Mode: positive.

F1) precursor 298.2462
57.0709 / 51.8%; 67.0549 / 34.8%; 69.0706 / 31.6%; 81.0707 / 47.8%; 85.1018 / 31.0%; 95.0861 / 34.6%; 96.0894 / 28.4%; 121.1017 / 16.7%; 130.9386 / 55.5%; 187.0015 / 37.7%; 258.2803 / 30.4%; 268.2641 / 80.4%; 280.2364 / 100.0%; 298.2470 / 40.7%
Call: Tentative composition C18H33O3+. What was isolated is the M+1 isotope of that ion. Retention 21.8 min.

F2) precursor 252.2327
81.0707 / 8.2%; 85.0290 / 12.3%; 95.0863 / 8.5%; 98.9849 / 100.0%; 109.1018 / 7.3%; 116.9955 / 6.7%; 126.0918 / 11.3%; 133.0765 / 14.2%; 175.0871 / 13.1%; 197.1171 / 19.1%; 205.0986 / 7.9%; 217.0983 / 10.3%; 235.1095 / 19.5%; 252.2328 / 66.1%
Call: Composition C16H30NO+; not identified further. Another ion of the same compound would help confirm this. Much of the strong signal is not assigned to this ion. Retention 22.2 min.

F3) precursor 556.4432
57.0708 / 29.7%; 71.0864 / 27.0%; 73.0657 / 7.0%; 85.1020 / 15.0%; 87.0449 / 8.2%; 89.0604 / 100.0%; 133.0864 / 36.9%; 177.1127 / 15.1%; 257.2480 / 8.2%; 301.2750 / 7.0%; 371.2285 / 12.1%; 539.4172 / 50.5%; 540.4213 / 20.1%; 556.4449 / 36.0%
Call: Tentatively Octaethylene glycol monododecyl ether, CCCCCCCCCCCCOCCOCCOCCOCCOCCOCCOCCOCCO or a related isomer (C28H58O9, [M+NH4]+). Class: Organooxygen compounds. Retention 22.9 min.
Peak assignments: 556.4449 = C28H62NO9+ precursor; 539.4172 = C28H59O9+ loss of NH3; 371.2285 = C16H35O9+; 301.2750 = C18H37O3+; 257.2480 = C16H33O2+; 177.1127 = C8H17O4+; 133.0864 = C6H13O3+; 89.0604 = C4H9O2+; 87.0449 = C4H7O2+; 85.1020 = C6H13+; 73.0657 = C4H9O+; 71.0864 = C5H11+; 57.0708 = C4H9+
Ranked candidates for C28H58O9 [M+NH4]+: Octaethylene glycol monododecyl ether, CCCCCCCCCCCCOCCOCCOCCOCCOCCOCCOCCOCCO, p=55%; not listed, p=45%

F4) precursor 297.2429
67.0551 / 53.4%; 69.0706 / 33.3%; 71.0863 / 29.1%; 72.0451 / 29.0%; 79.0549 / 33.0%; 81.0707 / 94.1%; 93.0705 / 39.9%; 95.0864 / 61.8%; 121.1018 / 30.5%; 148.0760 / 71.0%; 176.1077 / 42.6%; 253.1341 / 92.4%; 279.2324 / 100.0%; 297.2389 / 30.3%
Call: C18H33O3+; most likely C18H32O3 as [M+H]+. No structure assigned. Retention 22.2 min.
Peak assignments: 279.2324 = C18H31O2+ loss of H2O; 121.1018 = C9H13+; 95.0864 = C7H11+; 93.0705 = C7H9+; 81.0707 = C6H9+; 79.0549 = C6H7+; 71.0863 = C5H11+; 69.0706 = C5H9+; 67.0551 = C5H7+

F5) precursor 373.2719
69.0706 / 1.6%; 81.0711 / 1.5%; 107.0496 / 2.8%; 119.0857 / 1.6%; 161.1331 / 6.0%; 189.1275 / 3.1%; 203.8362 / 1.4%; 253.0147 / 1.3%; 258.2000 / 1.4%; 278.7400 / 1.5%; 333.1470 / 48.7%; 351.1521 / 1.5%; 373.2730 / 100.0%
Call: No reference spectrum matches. Formula: undetermined. By mass alone: 161.1331 C12H17+, 107.0496 C7H7O+. Retention 23.3 min.

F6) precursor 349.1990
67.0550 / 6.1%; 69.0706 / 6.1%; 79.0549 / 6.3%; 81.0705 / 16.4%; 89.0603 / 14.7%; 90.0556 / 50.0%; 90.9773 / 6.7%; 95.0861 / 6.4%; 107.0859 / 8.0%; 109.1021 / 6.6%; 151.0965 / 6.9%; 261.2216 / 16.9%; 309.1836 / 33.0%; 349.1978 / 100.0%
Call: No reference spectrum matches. Formula: undetermined. By mass alone: 109.1021 C8H13+, 107.0859 C8H11+, 95.0861 C7H11+, 90.0556 C3H8NO2+, 89.0603 C4H9O2+, 81.0705 C6H9+, 79.0549 C6H7+, 69.0706 C5H9+, 67.0550 C5H7+. Retention 21.8 min.

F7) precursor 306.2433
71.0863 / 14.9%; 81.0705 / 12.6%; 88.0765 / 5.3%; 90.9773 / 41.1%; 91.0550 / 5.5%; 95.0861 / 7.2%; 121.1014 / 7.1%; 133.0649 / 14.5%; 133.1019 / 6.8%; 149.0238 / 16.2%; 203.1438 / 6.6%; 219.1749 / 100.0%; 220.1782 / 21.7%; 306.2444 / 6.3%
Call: C19H32NO2+; most likely C19H28O2 as [M+NH4]+. No structure assigned. Retention 23.1 min.
Peak assignments: 306.2444 = C19H32NO2+ precursor; 219.1749 = C15H23O+ loss of C4H9NO; 203.1438 = C14H19O+; 133.1019 = C10H13+; 133.0649 = C9H9O+; 121.1014 = C9H13+; 95.0861 = C7H11+; 91.0550 = C7H7+; 81.0705 = C6H9+; 71.0863 = C5H11+

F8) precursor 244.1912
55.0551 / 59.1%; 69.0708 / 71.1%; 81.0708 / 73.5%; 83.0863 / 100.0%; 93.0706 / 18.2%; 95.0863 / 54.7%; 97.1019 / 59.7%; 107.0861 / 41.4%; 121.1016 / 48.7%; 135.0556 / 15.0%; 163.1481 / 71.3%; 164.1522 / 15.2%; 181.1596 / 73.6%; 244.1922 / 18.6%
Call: C13H26NO3+; most likely C13H25NO3 as [M+H]+. No structure assigned. Retention 23.2 min.
Peak assignments: 244.1922 = C13H26NO3+ precursor; 181.1596 = C12H21O+ loss of CH5NO2; 163.1481 = C12H19+ loss of CH7NO3; 121.1016 = C9H13+; 107.0861 = C8H11+; 97.1019 = C7H13+; 95.0863 = C7H11+; 93.0706 = C7H9+; 83.0863 = C6H11+; 81.0708 = C6H9+; 69.0708 = C5H9+; 55.0551 = C4H7+
Ranked candidates for C13H25NO3 [M+H]+: 13-amino-13-oxotridecanoic acid, NC(=O)CCCCCCCCCCCC(=O)O (in silico), p=13%; not listed, p=87%

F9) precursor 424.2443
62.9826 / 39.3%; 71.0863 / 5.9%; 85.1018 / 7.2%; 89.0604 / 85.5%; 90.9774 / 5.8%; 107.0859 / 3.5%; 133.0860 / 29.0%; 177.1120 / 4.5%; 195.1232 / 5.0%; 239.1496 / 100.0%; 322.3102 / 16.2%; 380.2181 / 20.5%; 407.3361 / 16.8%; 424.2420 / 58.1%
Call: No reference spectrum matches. Formula: undetermined. By mass alone: 89.0604 C4H9O2+, 85.1018 C6H13+, 71.0863 C5H11+. Retention 23.1 min.

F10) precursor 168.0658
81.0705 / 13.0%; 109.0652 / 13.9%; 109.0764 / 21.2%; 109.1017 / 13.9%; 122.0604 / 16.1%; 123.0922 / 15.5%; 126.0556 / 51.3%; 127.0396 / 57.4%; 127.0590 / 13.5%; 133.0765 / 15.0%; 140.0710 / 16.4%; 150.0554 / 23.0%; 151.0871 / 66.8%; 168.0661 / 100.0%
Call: Composition C8H10NO3+; not identified further. Retention 22.9 min.
Peak assignments: 168.0661 = C8H10NO3+ precursor; 150.0554 = C8H8NO2+ loss of H2O; 140.0710 = C7H10NO2+ loss of CO; 127.0396 = C6H7O3+ loss of C2H3N; 126.0556 = C6H8NO2+ loss of C2H2O; 122.0604 = C7H8NO+ loss of CH2O2; 109.0652 = C7H9O+ loss of CHNO2; 81.0705 = C6H9+ loss of C2HNO3

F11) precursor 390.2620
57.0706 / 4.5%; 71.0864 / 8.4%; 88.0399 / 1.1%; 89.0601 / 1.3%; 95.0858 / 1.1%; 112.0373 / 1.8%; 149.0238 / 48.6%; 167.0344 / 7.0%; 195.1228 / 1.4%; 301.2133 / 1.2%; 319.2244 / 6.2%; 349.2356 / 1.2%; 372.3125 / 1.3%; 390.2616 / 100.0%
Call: Tentatively the lipid FA 18:2;O amide of alanine (C21H37NO4, [M+Na]+). Another ion of the same compound would help confirm this. Retention 22.5 min.
Peak assignments: 390.2616 = C21H37NNaO4+ precursor; 167.0344 = C8H7O4+; 149.0238 = C8H5O3+; 71.0864 = C5H11+; 57.0706 = C4H9+

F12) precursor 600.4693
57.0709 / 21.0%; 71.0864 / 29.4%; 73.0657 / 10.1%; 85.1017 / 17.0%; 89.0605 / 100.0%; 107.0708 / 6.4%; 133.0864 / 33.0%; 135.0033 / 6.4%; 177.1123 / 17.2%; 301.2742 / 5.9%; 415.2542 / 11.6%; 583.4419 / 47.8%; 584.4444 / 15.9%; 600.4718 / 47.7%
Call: [M+NH4]+ of C30H62O10; probably Polidocanol, CCCCCCCCCCCCOCCOCCOCCOCCOCCOCCOCCOCCOCCO or a near isomer. Retention 23.0 min.
Peak assignments: 600.4718 = C30H66NO10+ precursor; 177.1123 = C8H17O4+; 133.0864 = C6H13O3+; 107.0708 = C4H11O3+; 89.0605 = C4H9O2+; 85.1017 = C6H13+; 73.0657 = C4H9O+; 71.0864 = C5H11+; 57.0709 = C4H9+
Ranked candidates for C30H62O10 [M+NH4]+: Polidocanol, CCCCCCCCCCCCOCCOCCOCCOCCOCCOCCOCCOCCOCCO, p=84%; not listed, p=16%

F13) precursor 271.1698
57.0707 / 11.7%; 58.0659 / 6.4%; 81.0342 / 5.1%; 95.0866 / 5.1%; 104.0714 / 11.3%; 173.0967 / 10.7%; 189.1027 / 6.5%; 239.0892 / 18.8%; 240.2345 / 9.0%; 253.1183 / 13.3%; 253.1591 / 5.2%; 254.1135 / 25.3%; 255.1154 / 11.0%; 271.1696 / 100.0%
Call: Tentative composition C18H23O2+. A better scan would help confirm this. Retention 22.2 min.

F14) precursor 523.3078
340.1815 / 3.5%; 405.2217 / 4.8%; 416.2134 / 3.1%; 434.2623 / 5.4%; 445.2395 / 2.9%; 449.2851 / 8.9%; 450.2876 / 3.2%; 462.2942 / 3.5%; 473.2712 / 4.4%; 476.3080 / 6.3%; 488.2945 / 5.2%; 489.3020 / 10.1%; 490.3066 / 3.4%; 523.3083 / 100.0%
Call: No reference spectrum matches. Formula: undetermined. Retention 22.8 min.

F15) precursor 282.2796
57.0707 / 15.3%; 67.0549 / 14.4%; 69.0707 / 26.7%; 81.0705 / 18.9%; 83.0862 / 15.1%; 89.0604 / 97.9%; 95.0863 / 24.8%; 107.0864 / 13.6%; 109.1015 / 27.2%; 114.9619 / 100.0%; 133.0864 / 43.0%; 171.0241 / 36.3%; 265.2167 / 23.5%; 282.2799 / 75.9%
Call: Tentative composition C18H36NO+. Much of the strong signal is not assigned to this ion. Retention 22.2 min.

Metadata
Organism or sample type: Cyrtopodium glutiniferum
MS platform: Q Exactive Plus
Preparation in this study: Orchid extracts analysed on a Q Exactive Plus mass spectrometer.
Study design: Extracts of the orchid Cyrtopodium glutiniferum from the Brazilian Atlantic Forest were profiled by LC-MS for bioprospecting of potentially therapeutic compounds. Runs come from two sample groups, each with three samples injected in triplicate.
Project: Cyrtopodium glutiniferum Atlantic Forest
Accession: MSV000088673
